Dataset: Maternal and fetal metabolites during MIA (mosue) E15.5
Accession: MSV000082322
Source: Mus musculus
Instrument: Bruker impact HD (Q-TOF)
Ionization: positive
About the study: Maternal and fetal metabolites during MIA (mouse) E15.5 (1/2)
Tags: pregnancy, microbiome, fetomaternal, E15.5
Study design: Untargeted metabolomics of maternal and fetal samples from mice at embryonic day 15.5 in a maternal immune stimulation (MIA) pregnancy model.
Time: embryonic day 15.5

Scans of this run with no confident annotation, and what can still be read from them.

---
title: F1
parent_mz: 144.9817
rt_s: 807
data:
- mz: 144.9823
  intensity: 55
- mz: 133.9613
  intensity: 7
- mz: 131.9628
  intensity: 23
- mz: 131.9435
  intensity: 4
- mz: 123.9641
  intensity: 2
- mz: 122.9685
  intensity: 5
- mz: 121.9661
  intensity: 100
Reads as inorganic or metal-containing ion. Estimated probability 0.80.

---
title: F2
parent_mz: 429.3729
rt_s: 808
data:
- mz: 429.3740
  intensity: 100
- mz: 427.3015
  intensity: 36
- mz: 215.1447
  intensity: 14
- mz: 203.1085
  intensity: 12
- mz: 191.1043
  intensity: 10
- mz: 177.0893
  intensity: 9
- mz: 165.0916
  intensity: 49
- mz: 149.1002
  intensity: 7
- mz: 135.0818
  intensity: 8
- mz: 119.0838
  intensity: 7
Tentative composition C29H49O2+.

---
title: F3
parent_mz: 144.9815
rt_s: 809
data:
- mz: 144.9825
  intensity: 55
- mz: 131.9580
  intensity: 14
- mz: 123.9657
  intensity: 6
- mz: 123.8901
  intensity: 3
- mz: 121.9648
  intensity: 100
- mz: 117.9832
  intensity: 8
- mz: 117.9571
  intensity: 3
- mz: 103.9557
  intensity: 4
Reads as inorganic or metal-containing ion. Estimated probability 0.80.

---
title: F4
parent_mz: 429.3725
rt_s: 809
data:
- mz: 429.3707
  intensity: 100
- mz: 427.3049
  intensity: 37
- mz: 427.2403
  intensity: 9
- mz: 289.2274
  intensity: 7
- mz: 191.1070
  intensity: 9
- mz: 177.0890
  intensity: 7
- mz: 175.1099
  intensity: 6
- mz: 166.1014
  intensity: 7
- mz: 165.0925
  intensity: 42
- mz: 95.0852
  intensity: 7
Tentative composition C29H49O2+.

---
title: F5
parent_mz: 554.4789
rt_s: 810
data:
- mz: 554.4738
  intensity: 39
  ion: "C33H64NO5+ precursor"
- mz: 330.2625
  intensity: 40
  ion: "C18H36NO4+"
- mz: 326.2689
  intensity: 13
  ion: "C19H36NO3+"
- mz: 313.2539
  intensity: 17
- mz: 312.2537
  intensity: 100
  ion: "C18H34NO3+"
- mz: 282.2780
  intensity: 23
  ion: "C18H36NO+"
- mz: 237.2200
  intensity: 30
  ion: "C16H29O+"
- mz: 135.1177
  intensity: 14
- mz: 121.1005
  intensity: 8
  ion: "C9H13+"
- mz: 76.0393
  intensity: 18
  ion: "C2H6NO2+"
[M+H]+ of C33H63NO5; a weak lead is CC(C)CCCCCCCCCCCC(=O)OC(CCCCCCCCCCC(C)C)CC(=O)NCC(=O)O or something close to it. Estimated probability 0.52.
Structure candidates for C33H63NO5 [M+H]+, most likely first: Topostin B-553, CCCCCCCCCCCCCC(CC(=O)NCC(=O)O)OC(=O)CCCCCCCCCCCC(C)C, p=0.17; CC(C)CCCCCCCCCCCC(=O)OC(CCCCCCCCCCC(C)C)CC(=O)NCC(=O)O, p=0.14; none of these, p=0.69

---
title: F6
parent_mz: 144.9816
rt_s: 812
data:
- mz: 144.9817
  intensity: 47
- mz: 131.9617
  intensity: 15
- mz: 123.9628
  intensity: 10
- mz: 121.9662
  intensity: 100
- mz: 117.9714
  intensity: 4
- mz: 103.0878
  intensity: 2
Reads as inorganic or metal-containing ion. Estimated probability 0.80.

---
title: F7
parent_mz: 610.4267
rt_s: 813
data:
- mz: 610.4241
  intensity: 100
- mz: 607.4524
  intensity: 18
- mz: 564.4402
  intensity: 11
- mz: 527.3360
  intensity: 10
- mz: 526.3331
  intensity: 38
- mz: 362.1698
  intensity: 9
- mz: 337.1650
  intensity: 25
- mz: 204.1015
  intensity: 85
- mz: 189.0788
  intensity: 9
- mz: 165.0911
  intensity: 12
By mass alone: 165.0911 C10H13O2+. No confident formula. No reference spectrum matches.

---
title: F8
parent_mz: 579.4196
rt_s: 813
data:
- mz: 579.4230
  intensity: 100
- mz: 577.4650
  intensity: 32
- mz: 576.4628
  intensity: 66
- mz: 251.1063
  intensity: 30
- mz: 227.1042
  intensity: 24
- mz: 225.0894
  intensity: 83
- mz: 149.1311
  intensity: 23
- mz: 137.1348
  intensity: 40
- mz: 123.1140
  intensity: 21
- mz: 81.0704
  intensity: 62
No confident formula. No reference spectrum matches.
